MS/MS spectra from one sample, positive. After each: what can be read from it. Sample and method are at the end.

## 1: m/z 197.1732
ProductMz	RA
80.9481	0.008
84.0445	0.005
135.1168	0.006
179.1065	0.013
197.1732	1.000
Ion formula C12H22NO+; adduct and structure open. The selected precursor is its M+1 isotope peak. Retention time: 9.2 min. CE 30.

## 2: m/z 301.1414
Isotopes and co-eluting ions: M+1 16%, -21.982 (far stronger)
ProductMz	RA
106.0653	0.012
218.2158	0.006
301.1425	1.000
Tentative composition C16H22NaO4+. This scan alone may not settle the call. Retention time: 9.2 min. CE 30.

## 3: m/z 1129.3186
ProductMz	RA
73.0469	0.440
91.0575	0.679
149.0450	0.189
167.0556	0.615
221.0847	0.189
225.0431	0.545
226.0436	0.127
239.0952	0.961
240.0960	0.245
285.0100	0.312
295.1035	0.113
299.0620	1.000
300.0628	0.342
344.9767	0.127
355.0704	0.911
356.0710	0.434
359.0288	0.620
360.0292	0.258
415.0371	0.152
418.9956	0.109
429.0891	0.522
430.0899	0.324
Reads as siloxane background ion. Confidence 0.95. Retention time: 9.2 min. CE 30.

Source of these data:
Source: Arabidopsis thaliana
Acquired on: Thermo Q Exactive HF hybrid Orbitrap
Method: lipidomics, CSH C18, positive mode
Material: plant tissue
Study: Arabidopsis Nit1 knockout metabolomics
